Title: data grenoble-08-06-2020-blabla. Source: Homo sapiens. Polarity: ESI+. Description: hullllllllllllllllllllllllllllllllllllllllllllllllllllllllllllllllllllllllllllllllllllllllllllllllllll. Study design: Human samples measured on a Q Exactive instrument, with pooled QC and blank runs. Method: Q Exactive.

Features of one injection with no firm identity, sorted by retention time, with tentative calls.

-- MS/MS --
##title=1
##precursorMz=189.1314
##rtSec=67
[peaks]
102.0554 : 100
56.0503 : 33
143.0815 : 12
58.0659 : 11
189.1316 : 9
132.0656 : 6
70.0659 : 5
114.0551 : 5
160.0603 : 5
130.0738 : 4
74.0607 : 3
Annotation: The ion is C9H18NO3+. What was isolated is the M+1 isotope of that ion.

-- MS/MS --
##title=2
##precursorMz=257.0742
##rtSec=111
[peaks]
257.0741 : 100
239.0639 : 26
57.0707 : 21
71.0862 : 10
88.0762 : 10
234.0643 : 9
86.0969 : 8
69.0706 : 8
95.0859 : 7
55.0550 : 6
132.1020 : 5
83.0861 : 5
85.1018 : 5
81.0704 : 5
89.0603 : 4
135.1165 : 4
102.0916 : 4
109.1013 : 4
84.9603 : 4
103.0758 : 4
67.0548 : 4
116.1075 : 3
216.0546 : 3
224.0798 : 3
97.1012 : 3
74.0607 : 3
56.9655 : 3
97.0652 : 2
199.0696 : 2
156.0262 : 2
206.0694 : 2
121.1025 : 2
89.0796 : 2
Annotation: Ion formula probably C8H14N2NaO6+.
Peak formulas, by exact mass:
257.0741 C8H14N2NaO6+ precursor
239.0639 C8H12N2NaO5+ (loss of H2O)
199.0696 C6H12N2NaO4+ (loss of C2H2O2)
132.1020 C6H14NO2+
116.1075 C6H14NO+
103.0758 C5H11O2+
102.0916 C5H12NO+
97.1012 C7H13+
97.0652 C6H9O+
95.0859 C7H11+
89.0603 C4H9O2+
88.0762 C4H10NO+
86.0969 C5H12N+
85.1018 C6H13+
83.0861 C6H11+
81.0704 C6H9+
74.0607 C3H8NO+
71.0862 C5H11+
69.0706 C5H9+
67.0548 C5H7+
57.0707 C4H9+
55.0550 C4H7+

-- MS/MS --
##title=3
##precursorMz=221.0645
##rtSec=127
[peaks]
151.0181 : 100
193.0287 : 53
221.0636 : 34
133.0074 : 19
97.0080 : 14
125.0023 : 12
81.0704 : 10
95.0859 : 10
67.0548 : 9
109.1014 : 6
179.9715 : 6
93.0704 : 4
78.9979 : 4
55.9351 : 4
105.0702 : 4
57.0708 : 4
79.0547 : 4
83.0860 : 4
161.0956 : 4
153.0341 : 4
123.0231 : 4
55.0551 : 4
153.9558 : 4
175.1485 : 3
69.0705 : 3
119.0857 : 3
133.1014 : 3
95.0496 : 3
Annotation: The ion is C7H10N4NaO3+. Another ion of the same compound would help confirm this. Much of the strong signal is not assigned to this ion.

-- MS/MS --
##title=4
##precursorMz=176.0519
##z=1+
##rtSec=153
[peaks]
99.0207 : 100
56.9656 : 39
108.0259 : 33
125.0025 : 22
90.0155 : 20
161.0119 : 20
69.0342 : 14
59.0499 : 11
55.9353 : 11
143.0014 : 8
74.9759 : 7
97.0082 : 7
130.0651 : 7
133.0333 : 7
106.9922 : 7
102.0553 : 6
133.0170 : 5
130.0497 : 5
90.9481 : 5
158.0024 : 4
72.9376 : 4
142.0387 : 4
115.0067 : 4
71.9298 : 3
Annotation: By mass alone: 130.0651 C9H8N+.

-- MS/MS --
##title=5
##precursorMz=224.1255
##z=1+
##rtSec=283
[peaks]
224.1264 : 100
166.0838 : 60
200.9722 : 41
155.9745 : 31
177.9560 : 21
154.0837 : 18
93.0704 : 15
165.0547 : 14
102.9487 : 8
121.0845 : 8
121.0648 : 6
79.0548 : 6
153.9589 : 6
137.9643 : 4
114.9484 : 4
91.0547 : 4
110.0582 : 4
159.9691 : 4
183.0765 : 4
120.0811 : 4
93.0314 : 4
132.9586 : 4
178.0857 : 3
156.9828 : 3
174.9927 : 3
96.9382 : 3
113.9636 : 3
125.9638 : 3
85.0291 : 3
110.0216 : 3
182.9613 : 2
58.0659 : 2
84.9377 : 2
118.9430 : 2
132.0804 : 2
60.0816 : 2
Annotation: The ion is C10H19NNaO3+. Another ion of the same compound would help confirm this.

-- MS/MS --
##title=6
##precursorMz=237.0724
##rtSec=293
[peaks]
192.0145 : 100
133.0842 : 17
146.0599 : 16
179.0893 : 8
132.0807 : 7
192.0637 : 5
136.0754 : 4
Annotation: Losses from the precursor: C2H7N to 192.0145.

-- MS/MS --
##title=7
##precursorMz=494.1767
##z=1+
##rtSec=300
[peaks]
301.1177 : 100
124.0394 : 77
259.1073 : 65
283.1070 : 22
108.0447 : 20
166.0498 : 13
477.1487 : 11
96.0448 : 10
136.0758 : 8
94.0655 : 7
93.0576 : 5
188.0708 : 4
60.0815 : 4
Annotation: Ion formula probably C22H28N3O10+.

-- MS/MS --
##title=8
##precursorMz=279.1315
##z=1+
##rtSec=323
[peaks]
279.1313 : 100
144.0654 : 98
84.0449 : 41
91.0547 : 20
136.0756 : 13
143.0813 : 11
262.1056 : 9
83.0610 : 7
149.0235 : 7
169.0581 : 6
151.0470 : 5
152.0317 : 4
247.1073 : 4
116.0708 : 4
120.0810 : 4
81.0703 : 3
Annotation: Ion formula probably C12H20N2NaO4+. Another ion of the same compound would help confirm this.
Peak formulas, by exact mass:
279.1313 C12H20N2NaO4+ precursor
262.1056 C12H17NNaO4+ (loss of NH3)
169.0581 C5H10N2NaO3+
152.0317 C5H7NNaO3+
149.0235 C8H5O3+
144.0654 C6H10NO3+
143.0813 C6H11N2O2+
136.0756 C8H10NO+
116.0708 C5H10NO2+
91.0547 C7H7+
84.0449 C4H6NO+
83.0610 C4H7N2+

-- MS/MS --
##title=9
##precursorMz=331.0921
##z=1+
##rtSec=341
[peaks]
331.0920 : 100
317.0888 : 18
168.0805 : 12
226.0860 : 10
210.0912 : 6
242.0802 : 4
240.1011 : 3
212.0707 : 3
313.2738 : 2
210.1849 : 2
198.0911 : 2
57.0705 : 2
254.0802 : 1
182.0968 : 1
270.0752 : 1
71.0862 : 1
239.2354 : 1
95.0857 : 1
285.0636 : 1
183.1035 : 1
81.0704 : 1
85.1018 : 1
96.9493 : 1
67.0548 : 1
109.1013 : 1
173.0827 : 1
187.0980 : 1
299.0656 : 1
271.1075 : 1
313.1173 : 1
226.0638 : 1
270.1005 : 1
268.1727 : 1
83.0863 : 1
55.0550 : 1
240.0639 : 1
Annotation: By mass alone: 173.0827 C9H9N4+, 109.1013 C8H13+, 95.0857 C7H11+, 85.1018 C6H13+, 81.0704 C6H9+, 71.0862 C5H11+, 67.0548 C5H7+, 57.0705 C4H9+.

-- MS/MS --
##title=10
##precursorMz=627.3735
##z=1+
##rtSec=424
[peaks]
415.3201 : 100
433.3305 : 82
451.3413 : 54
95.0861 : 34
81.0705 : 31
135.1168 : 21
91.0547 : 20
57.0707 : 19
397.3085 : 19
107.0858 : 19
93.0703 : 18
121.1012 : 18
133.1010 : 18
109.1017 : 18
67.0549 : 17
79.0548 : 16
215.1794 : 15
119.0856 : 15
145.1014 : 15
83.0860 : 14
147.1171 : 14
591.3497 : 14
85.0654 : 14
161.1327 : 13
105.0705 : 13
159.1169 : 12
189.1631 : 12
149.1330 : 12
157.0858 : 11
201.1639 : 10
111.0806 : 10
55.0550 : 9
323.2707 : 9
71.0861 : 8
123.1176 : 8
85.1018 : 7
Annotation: Ion formula probably C33H55O11+.
Peak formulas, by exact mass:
215.1794 C16H23+
201.1639 C15H21+
161.1327 C12H17+
159.1169 C12H15+
157.0858 C8H13O3+
149.1330 C11H17+
147.1171 C11H15+
145.1014 C11H13+
135.1168 C10H15+
133.1010 C10H13+
123.1176 C9H15+
121.1012 C9H13+
119.0856 C9H11+
111.0806 C7H11O+
109.1017 C8H13+
107.0858 C8H11+
105.0705 C8H9+
95.0861 C7H11+
93.0703 C7H9+
91.0547 C7H7+
85.1018 C6H13+
85.0654 C5H9O+
83.0860 C6H11+
81.0705 C6H9+
79.0548 C6H7+
71.0861 C5H11+
67.0549 C5H7+
57.0707 C4H9+
55.0550 C4H7+

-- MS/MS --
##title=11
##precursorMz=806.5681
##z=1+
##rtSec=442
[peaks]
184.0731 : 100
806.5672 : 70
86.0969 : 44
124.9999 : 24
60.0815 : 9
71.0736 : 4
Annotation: By mass alone: 86.0969 C5H12N+, 60.0815 C3H10N+.

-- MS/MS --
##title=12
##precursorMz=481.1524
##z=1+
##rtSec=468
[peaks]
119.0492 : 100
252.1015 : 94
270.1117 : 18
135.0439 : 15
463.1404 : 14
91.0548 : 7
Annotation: The ion is C26H26ClN2O5+.

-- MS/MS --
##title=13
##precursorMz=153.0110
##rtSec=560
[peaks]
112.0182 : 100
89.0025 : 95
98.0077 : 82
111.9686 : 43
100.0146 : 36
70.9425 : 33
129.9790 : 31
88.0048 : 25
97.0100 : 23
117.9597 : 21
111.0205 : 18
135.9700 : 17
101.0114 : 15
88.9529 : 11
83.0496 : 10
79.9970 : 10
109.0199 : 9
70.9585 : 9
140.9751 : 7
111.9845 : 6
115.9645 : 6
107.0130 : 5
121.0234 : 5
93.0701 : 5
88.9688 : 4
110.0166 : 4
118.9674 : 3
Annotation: Unassigned.

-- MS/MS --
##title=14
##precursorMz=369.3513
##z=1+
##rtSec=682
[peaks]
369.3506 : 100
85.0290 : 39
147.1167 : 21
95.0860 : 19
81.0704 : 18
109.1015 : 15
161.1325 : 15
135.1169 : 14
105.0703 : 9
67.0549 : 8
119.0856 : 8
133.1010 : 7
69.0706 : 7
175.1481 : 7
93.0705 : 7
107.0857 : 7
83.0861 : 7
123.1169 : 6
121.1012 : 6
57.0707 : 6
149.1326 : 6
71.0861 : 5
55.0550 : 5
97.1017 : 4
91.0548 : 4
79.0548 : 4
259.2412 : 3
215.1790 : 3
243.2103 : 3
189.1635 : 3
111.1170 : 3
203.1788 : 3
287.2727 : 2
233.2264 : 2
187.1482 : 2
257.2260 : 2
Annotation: The ion is C27H45+.
Peak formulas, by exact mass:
369.3506 C27H45+ precursor
233.2264 C17H29+
189.1635 C14H21+
187.1482 C14H19+
175.1481 C13H19+
161.1325 C12H17+
149.1326 C11H17+
147.1167 C11H15+
135.1169 C10H15+
133.1010 C10H13+
123.1169 C9H15+
121.1012 C9H13+
119.0856 C9H11+
111.1170 C8H15+
109.1015 C8H13+
107.0857 C8H11+
105.0703 C8H9+
97.1017 C7H13+
95.0860 C7H11+
93.0705 C7H9+
91.0548 C7H7+
83.0861 C6H11+
81.0704 C6H9+
79.0548 C6H7+
71.0861 C5H11+
69.0706 C5H9+
67.0549 C5H7+
57.0707 C4H9+
55.0550 C4H7+
Structure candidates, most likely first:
Cholestan-3-One, CC(C)CCCC(C)C1CCC2C3CCC4CC(=O)CCC4(C)C3CCC12C as [M+H-H2O]+ (18%)
5-beta-cholestan-3-beta,6-beta-diol, CC(C)CCCC(C)C1CCC2C3CC(O)C4CC(O)CCC4(C)C3CCC12C as [M+H-2H2O]+ (7%)
5beta-cholestane-3alpha,7alpha-diol, CC(C)CCCC(C)C1CCC2C3C(O)CC4CC(O)CCC4(C)C3CCC12C as [M+H-2H2O]+ (6%)
5alpha-Hydroxycholesterol, CC(C)CCCC(C)C1CCC2C3CCC4(O)CC(O)CCC4(C)C3CCC12C as [M+H-2H2O]+ (6%)
CC(C)CCCC(C)C1CCC2C3CCC4CC(O)CC(O)C4(C)C3CCC12C as [M+H-2H2O]+ (5%)
not listed (58%)

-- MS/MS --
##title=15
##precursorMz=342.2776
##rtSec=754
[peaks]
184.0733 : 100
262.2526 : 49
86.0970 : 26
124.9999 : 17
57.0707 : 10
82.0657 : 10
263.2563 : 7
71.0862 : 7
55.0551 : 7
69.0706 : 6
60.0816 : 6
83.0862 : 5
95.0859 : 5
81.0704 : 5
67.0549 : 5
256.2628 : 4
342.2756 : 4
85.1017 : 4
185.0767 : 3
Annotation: By mass alone: 95.0859 C7H11+, 86.0970 C5H12N+, 83.0862 C6H11+, 82.0657 C5H8N+, 81.0704 C6H9+, 71.0862 C5H11+, 69.0706 C5H9+.
